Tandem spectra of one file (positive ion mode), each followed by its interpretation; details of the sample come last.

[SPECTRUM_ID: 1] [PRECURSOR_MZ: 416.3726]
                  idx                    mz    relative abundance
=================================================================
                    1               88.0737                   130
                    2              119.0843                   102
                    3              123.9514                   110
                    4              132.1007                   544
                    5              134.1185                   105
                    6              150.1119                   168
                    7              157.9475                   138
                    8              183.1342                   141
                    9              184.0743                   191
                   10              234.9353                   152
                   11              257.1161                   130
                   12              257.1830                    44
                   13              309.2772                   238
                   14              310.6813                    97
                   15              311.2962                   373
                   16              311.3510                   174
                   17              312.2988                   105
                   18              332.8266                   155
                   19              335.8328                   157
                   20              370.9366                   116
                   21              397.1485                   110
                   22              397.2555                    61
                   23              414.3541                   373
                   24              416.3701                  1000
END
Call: Ranked ion formulas (unconfirmed): C24H50NO4+ (score 0.49, explains 41%). By mass alone: 150.1119 C6H16NO3+, 134.1185 C6H16NO2+. Observed at 6.6 min.

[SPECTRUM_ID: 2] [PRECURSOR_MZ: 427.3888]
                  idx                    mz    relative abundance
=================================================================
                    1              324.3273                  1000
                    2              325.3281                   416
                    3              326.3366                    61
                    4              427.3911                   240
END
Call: Ion C25H51N2O3+, likely [M+H]+ of C25H50N2O3; structure open. A better scan would help confirm this. Observed at 6.6 min.
Assigned peaks: 427.3911 C25H51N2O3+ (precursor) | 324.3273 C21H42NO+
Structure candidates for C25H50N2O3 [M+H]+, most likely first: carboxymethyl-dimethyl-[3-(octadecanoylamino)propyl]azanium, CCCCCCCCCCCCCCCCCC(=O)NCCC[N+](C)(C)CC(=O)[O-]: 43% | something else: 57%

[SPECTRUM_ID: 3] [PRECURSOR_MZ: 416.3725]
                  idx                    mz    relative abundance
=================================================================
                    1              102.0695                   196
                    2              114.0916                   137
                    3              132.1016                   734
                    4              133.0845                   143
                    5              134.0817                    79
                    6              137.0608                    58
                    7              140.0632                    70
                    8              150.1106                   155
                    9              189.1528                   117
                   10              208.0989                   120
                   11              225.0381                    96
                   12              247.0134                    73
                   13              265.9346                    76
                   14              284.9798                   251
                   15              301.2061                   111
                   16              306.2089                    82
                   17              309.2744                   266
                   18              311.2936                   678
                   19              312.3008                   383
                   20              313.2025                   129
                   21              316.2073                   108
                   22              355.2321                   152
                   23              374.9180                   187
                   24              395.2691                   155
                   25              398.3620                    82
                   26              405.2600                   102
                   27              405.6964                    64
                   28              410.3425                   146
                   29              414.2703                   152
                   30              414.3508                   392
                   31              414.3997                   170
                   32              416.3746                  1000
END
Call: Tentative composition C24H50NO4+. Observed at 6.6 min.

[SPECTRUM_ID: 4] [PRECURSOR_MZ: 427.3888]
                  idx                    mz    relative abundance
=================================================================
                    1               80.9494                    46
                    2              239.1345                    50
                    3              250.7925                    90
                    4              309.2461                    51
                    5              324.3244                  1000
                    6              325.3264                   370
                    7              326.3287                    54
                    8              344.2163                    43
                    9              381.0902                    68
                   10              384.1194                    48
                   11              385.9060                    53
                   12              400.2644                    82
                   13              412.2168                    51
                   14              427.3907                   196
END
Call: Ion C25H51N2O3+, likely [M+H]+ of C25H50N2O3; structure open. A better scan would help confirm this. Observed at 6.7 min.
Assigned peaks: 427.3907 C25H51N2O3+ (precursor) | 324.3244 C21H42NO+
Structure candidates for C25H50N2O3 [M+H]+, most likely first: carboxymethyl-dimethyl-[3-(octadecanoylamino)propyl]azanium, CCCCCCCCCCCCCCCCCC(=O)NCCC[N+](C)(C)CC(=O)[O-]: 43% | something else: 57%

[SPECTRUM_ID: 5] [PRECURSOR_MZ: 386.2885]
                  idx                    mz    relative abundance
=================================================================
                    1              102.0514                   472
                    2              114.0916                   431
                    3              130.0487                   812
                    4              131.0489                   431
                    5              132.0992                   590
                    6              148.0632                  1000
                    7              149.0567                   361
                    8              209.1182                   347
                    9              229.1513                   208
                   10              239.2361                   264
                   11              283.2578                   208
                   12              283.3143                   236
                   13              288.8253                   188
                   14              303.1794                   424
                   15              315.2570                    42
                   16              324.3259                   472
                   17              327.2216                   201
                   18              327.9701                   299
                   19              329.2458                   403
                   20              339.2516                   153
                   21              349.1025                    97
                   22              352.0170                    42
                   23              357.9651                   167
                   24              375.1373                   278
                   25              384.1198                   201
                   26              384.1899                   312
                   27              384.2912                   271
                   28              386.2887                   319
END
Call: Tentative composition C21H40NO5+. Observed at 6.8 min.

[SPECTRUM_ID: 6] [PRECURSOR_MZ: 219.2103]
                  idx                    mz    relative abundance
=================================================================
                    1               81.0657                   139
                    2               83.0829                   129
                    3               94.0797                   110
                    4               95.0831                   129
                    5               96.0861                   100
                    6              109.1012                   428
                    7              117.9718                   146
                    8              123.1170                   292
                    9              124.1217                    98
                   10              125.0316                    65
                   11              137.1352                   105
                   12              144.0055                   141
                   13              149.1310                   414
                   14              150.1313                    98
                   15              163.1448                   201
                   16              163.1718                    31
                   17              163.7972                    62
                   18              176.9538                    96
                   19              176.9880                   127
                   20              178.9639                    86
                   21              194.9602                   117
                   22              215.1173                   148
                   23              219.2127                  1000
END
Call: The ion is C16H27+. Observed at 6.8 min.

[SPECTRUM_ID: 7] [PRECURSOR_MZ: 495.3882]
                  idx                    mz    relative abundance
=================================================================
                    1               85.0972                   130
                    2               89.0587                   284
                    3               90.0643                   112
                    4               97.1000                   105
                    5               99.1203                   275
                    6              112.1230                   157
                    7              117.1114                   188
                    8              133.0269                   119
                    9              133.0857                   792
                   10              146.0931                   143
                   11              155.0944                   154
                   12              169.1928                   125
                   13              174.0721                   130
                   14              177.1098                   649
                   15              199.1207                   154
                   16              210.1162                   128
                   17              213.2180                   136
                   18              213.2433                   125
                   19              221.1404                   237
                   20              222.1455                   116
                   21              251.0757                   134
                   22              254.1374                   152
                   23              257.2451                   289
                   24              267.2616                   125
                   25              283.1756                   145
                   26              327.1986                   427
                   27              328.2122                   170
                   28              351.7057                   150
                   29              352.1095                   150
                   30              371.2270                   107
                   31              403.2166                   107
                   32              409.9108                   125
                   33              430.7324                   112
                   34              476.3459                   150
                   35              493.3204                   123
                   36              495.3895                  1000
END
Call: Tentative composition C26H55O8+. Observed at 6.9 min.

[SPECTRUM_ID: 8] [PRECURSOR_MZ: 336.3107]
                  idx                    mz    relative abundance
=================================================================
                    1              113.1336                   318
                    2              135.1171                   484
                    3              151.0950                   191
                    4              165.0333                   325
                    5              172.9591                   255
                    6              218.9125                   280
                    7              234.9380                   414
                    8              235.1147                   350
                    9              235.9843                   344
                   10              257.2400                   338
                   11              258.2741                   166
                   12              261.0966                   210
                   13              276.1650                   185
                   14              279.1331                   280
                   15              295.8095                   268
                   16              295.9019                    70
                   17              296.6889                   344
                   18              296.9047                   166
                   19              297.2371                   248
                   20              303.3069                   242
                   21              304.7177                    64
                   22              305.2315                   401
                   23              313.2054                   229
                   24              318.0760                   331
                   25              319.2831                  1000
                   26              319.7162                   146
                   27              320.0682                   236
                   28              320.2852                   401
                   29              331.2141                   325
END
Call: The ion is C18H42NO4+. A better scan would help confirm this. Much of the strong signal is not assigned to this ion. Observed at 7.0 min.

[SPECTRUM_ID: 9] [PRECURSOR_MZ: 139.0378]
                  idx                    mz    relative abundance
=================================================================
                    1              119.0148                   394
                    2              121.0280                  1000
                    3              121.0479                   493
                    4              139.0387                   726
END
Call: Ion C7H7O3+, likely [M+H]+ of C7H6O3; structure open. A better scan would help confirm this. Observed at 7.0 min.
Assigned peaks: 139.0387 C7H7O3+ (precursor) | 121.0280 C7H5O2+ loss of H2O
Structure candidates for C7H6O3 [M+H]+, most likely first: Salicylic acid, O=C(O)c1ccccc1O: 19% | something else: 81%

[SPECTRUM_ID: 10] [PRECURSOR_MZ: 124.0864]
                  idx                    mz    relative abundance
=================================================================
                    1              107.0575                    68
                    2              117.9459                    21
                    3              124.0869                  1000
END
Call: The ion is C6H10N3+. A better scan would help confirm this. Observed at 9.4 min.

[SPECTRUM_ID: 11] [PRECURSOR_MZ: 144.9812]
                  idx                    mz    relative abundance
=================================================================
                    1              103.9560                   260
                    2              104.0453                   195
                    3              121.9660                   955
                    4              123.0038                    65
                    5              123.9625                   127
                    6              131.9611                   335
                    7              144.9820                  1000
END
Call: Likely inorganic or metal-containing ion. Observed at 9.6 min.

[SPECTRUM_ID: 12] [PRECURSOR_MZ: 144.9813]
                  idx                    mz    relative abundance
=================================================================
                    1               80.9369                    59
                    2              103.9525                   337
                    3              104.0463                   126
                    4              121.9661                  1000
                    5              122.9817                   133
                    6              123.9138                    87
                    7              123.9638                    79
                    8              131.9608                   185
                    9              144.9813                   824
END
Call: Likely inorganic or metal-containing ion. Observed at 9.7 min.

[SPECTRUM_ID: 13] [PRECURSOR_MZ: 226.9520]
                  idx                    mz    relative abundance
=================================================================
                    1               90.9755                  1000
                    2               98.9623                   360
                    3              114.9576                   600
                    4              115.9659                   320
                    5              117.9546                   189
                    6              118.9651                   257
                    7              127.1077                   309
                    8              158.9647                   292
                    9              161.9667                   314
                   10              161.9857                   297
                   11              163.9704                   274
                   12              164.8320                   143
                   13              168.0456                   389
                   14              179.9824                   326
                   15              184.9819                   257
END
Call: Likely inorganic or metal-containing ion. A better scan would help confirm this. Observed at 9.7 min.

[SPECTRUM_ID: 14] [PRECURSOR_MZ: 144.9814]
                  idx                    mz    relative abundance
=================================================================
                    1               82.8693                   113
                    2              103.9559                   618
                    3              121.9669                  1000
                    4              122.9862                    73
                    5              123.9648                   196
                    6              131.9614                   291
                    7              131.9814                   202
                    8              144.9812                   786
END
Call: Likely inorganic or metal-containing ion. Observed at 9.7 min.

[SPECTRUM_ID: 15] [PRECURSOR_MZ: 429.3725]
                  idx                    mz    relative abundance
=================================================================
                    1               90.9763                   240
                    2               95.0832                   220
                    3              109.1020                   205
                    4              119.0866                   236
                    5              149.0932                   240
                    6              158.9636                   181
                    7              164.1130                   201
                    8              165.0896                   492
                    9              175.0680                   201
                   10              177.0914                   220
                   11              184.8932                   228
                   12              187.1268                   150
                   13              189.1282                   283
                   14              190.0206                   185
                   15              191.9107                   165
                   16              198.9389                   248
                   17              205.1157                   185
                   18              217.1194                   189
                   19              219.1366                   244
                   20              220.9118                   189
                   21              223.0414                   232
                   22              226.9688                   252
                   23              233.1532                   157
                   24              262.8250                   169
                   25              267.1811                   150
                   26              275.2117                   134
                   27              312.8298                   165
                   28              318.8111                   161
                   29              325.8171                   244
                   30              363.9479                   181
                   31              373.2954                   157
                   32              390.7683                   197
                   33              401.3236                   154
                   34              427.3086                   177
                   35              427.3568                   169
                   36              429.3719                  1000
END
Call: Tentative composition C29H49O2+. Much of the strong signal is not assigned to this ion. Observed at 9.7 min.

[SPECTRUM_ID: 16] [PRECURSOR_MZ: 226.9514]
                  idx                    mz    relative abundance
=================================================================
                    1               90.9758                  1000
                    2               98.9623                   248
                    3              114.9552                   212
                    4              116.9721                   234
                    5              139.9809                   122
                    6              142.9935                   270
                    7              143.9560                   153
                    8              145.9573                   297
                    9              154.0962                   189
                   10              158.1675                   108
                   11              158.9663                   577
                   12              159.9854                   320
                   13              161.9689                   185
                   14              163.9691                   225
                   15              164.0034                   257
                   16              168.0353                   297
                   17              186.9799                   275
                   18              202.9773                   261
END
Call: Likely inorganic or metal-containing ion. A better scan would help confirm this. Observed at 9.8 min.

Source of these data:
Species named by the depositors: Homo sapiens
Instrument: maXis
Preparation in this study: Products extracted in 50:50 ethanol/water, dried, resuspended with internal standards (fluconazole, amitriptyline); UPLC C18 column, maXis Q-TOF, positive ESI, data-dependent MS/MS, m/z 80-2000.
Run details: material: personal beauty product; method: UPLC-Q-TOF maXis positive mode
Title: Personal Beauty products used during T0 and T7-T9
